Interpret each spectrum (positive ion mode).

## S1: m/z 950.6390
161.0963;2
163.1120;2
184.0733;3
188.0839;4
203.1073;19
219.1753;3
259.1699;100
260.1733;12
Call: Best ion formula, uncertain: C56H88NO11+. Observed at 6.5 min.
Peak assignments: m/z 203.1073 C13H15O2+; m/z 259.1699 C17H23O2+

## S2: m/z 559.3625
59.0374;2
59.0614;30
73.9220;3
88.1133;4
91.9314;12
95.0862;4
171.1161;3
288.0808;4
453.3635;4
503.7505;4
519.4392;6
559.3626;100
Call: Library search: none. Formula: undetermined. Low-mass fragments fit 95.0862 C7H11+, 88.1133 C5H14N+, 59.0614 C2H7N2+. Observed at 6.5 min.

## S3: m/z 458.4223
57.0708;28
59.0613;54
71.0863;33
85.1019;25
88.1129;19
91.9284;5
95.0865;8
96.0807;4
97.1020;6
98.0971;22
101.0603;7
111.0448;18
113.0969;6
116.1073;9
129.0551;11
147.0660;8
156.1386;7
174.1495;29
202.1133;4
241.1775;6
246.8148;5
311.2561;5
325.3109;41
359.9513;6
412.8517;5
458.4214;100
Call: Ion formula C27H56NO4+; adduct and structure open. Likely class: Fatty Acyls. Observed at 6.5 min.
Possible structures for C27H55NO4 [M+H]+ (probability): CCCCCCCCCCCCCCCCCC(=O)OC(C)CN(CC(C)O)CC(C)O (in silico): 0.12; none of these: 0.88
Peak assignments: m/z 57.0708 C4H9+; m/z 71.0863 C5H11+; m/z 85.1019 C6H13+; m/z 88.1129 C5H14N+; m/z 95.0865 C7H11+; m/z 96.0807 C6H10N+; m/z 97.1020 C7H13+; m/z 98.0971 C6H12N+; m/z 101.0603 C5H9O2+; m/z 111.0448 C6H7O2+; m/z 113.0969 C7H13O+; m/z 116.1073 C6H14NO+; m/z 129.0551 C6H9O3+; m/z 147.0660 C6H11O4+; m/z 156.1386 C9H18NO+; m/z 174.1495 C9H20NO2+; m/z 325.3109 C21H41O2+; m/z 458.4214 C27H56NO4+ (precursor)

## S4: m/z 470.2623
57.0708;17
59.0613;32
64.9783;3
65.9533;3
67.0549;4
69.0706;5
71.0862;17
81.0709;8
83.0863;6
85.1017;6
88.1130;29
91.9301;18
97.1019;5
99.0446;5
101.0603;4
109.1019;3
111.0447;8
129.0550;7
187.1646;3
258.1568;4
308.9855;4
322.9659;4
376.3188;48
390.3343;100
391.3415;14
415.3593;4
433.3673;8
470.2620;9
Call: Best ion formula, uncertain: C23H46BrNNaO2+. Observed at 6.5 min.
Possible structures for C23H46BrNO2 [M+Na]+ (probability): 23-bromo-N-hydroxytricosanamide, O=C(CCCCCCCCCCCCCCCCCCCCCCBr)NO: 0.07; N-bromo-N-hydroxytricosanamide, CCCCCCCCCCCCCCCCCCCCCCC(=O)N(O)Br: 0.03; none of these: 0.90
Peak assignments: m/z 57.0708 C4H9+; m/z 67.0549 C5H7+; m/z 69.0706 C5H9+; m/z 71.0862 C5H11+; m/z 81.0709 C6H9+; m/z 83.0863 C6H11+; m/z 85.1017 C6H13+; m/z 88.1130 C5H14N+; m/z 97.1019 C7H13+; m/z 99.0446 C5H7O2+; m/z 101.0603 C5H9O2+; m/z 376.3188 C22H43NNaO2+ loss of CH3Br; m/z 390.3343 C23H45NNaO2+ loss of HBr; m/z 470.2620 C23H46BrNNaO2+ (precursor)

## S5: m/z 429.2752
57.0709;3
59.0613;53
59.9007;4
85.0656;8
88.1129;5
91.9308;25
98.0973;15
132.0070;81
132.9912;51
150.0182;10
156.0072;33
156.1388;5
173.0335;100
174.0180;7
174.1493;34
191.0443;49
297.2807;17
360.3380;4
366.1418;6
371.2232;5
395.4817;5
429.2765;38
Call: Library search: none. Formula: undetermined. Low-mass fragments fit 98.0973 C6H12N+, 59.0613 C2H7N2+. Observed at 6.5 min.

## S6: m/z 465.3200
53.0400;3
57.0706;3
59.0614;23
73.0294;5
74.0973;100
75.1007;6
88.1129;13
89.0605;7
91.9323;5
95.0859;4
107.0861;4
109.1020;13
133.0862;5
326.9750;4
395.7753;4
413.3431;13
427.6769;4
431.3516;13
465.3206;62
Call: Best ion formula, uncertain: C25H46NaO6+. A better scan would help confirm this. Some main peaks are unassigned, so the spectrum may be mixed. Observed at 6.5 min.

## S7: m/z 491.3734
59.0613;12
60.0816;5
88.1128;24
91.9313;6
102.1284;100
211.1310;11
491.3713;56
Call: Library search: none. Formula: undetermined. Low-mass fragments fit 102.1284 C6H16N+, 88.1128 C5H14N+, 60.0816 C3H10N+, 59.0613 C2H7N2+. Observed at 6.5 min.

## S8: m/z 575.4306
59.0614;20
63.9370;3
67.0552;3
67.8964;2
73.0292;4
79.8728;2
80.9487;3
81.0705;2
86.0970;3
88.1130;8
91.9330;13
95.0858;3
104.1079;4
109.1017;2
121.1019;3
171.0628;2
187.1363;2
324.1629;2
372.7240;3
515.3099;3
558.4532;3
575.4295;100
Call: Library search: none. Formula: undetermined. Low-mass fragments fit 121.1019 C9H13+, 109.1017 C8H13+, 104.1079 C5H14NO+, 95.0858 C7H11+, 88.1130 C5H14N+, 86.0970 C5H12N+, 81.0705 C6H9+, 73.0292 C3H5O2+, 67.0552 C5H7+, 59.0614 C2H7N2+. Possible markers: 104.1079 (choline). Observed at 6.5 min.

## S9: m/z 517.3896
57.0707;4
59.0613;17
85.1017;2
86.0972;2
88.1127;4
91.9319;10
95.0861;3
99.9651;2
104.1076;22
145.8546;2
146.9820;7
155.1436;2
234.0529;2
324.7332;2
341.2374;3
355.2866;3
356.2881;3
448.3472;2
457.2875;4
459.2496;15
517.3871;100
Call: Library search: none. Formula: undetermined. Low-mass fragments fit 104.1076 C5H14NO+, 95.0861 C7H11+, 88.1127 C5H14N+, 86.0972 C5H12N+, 85.1017 C6H13+, 59.0613 C2H7N2+, 57.0707 C4H9+. Possible markers: 104.1076 (choline). Observed at 6.5 min.

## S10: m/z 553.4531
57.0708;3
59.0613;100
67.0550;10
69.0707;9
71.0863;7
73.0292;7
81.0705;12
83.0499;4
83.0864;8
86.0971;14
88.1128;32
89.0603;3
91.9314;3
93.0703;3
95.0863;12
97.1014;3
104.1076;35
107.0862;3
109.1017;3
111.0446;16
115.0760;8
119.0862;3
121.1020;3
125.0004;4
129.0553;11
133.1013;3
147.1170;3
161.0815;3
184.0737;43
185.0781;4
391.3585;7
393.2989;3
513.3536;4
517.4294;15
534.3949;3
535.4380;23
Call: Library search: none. Formula: undetermined. Low-mass fragments fit 104.1076 C5H14NO+, 95.0863 C7H11+, 88.1128 C5H14N+, 86.0971 C5H12N+, 83.0864 C6H11+, 81.0705 C6H9+, 73.0292 C3H5O2+, 71.0863 C5H11+, 69.0707 C5H9+, 67.0550 C5H7+, 59.0613 C2H7N2+. Possible markers: 104.1076 (choline). Observed at 6.5 min.

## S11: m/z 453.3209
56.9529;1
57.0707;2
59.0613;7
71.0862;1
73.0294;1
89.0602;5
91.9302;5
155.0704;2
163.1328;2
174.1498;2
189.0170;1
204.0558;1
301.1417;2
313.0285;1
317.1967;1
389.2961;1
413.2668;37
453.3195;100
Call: Best ion formula, uncertain: C24H46NaO6+. A better scan would help confirm this. Observed at 6.6 min.

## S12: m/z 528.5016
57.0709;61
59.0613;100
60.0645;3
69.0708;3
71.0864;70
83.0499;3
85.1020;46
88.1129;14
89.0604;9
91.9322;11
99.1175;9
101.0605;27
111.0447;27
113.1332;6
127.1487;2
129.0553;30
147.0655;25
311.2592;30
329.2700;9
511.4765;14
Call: Ion C32H66NO4+, likely [M+NH4]+ of C32H62O4; structure open. Observed at 6.6 min.
Possible structures for C32H62O4 [M+NH4]+ (probability): bis(11-methyldodecyl) hexanedioate, CC(C)CCCCCCCCCCOC(=O)CCCCC(=O)OCCCCCCCCCCC(C)C: 0.16; ditridecyl hexanedioate, CCCCCCCCCCCCCOC(=O)CCCCC(=O)OCCCCCCCCCCCCC: 0.12; none of these: 0.72
Peak assignments: m/z 57.0709 C4H9+; m/z 71.0864 C5H11+; m/z 85.1020 C6H13+; m/z 99.1175 C7H15+; m/z 101.0605 C5H9O2+; m/z 111.0447 C6H7O2+; m/z 113.1332 C8H17+; m/z 129.0553 C6H9O3+; m/z 147.0655 C6H11O4+; m/z 329.2700 C19H37O4+; m/z 511.4765 C32H63O4+ loss of NH3

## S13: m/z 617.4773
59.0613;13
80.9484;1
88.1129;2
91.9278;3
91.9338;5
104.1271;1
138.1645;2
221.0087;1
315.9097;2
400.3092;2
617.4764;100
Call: Best ion formula, uncertain: C36H66NaO6+. A better scan would help confirm this. Observed at 6.6 min.

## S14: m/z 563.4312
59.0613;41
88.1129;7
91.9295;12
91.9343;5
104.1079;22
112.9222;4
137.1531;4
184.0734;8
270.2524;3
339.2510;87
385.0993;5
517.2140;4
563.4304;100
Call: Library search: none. Formula: undetermined. Low-mass fragments fit 104.1079 C5H14NO+, 88.1129 C5H14N+, 59.0613 C2H7N2+. Possible markers: 104.1079 (choline). Observed at 6.6 min.

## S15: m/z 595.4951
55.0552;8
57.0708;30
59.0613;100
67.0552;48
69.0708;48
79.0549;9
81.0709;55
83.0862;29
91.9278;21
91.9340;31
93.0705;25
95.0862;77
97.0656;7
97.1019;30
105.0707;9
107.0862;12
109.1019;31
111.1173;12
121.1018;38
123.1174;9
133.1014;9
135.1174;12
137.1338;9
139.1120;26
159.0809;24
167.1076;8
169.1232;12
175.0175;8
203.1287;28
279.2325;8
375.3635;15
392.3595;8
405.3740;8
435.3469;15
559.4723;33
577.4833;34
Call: Best ion formula, uncertain: C36H67O6+. Observed at 6.6 min.
Peak assignments: m/z 55.0552 C4H7+; m/z 57.0708 C4H9+; m/z 67.0552 C5H7+; m/z 69.0708 C5H9+; m/z 79.0549 C6H7+; m/z 81.0709 C6H9+; m/z 83.0862 C6H11+; m/z 93.0705 C7H9+; m/z 95.0862 C7H11+; m/z 97.0656 C6H9O+; m/z 97.1019 C7H13+; m/z 105.0707 C8H9+; m/z 107.0862 C8H11+; m/z 109.1019 C8H13+; m/z 111.1173 C8H15+; m/z 121.1018 C9H13+; m/z 123.1174 C9H15+; m/z 133.1014 C10H13+; m/z 135.1174 C10H15+; m/z 137.1338 C10H17+; m/z 139.1120 C9H15O+; m/z 159.0809 C11H11O+; m/z 167.1076 C10H15O2+; m/z 169.1232 C10H17O2+; m/z 203.1287 C10H19O4+; m/z 279.2325 C18H31O2+; m/z 375.3635 C26H47O+; m/z 405.3740 C27H49O2+; m/z 435.3469 C27H47O4+; m/z 559.4723 C36H63O4+ loss of 2 H2O; m/z 577.4833 C36H65O5+ loss of H2O

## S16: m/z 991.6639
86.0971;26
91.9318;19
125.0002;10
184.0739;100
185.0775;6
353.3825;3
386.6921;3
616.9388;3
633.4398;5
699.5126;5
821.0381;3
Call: Best ion formula, uncertain: C48H101N2O14P2+. This ion alone may not settle the call. Observed at 6.6 min.
Peak assignments: m/z 86.0971 C5H12N+; m/z 184.0739 C5H15NO4P+; m/z 699.5126 C36H77O8P2+

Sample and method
Sample origin: Homo sapiens
Instrument: Q-Exactive
Study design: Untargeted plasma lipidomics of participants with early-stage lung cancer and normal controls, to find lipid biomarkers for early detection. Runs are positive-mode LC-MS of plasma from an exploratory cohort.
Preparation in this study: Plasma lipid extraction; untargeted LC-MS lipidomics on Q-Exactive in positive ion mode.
Method: positive mode LC-MS, Q-Exactive
Material: plasma
Clinical group: normal control
Project: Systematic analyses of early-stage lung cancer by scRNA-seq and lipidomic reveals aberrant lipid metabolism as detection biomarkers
